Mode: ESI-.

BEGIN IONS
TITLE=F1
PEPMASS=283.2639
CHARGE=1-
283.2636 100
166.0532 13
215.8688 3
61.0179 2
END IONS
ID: Best ion formula, uncertain: C18H35O2-. RT = 1361 s Collision energy 35.

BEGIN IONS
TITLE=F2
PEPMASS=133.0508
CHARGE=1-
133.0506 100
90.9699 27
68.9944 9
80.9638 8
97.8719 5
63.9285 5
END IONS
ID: Ion formula C5H9O4-; adduct and structure open. A better scan would help confirm this. RT = 1365 s Collision energy 35.

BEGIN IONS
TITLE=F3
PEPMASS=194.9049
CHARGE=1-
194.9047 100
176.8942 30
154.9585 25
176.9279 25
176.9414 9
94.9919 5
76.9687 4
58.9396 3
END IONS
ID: Likely inorganic or metal-containing ion. Estimated probability 0.80. RT = 1365 s Collision energy 35.

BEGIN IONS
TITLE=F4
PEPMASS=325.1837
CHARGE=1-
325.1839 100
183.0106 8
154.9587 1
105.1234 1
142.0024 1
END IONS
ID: C18H29O3S-; most likely C18H30O3S as [M-H]-. No structure assigned. RT = 1368 s Collision energy 35.

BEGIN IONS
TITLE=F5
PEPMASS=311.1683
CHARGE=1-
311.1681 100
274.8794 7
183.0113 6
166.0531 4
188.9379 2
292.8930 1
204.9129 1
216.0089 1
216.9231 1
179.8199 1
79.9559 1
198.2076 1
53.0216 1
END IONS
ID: C17H27O3S-; most likely C17H28O3S as [M-H]-. No structure assigned. RT = 1371 s Collision energy 35.

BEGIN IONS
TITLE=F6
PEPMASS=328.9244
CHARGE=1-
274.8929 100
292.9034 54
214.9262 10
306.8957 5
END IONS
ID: Likely inorganic or metal-containing ion. Estimated probability 0.80. RT = 1371 s Collision energy 35.

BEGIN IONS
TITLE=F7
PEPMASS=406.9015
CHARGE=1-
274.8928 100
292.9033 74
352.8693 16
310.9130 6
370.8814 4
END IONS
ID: Likely inorganic or metal-containing ion. Estimated probability 0.80. RT = 1374 s Collision energy 35.

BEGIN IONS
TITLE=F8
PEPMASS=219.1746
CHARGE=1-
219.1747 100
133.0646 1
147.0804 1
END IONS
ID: Best ion formula, uncertain: C15H23O-. RT = 1378 s Collision energy 35.

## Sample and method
Source: Mus musculus
Mass spectrometer: Thermo Q Exactive Orbitrap
Sample metadata: material: fetal brain; genotype: wild type dam; treatment: 13C-glucose infusion of dam for 3 hours; time: embryonic day 15; health: normal pregnancy (euglycemic); chromatography: HILIC; SeQuant ZIC-HILIC (150 x 2.1mm,5um)
Data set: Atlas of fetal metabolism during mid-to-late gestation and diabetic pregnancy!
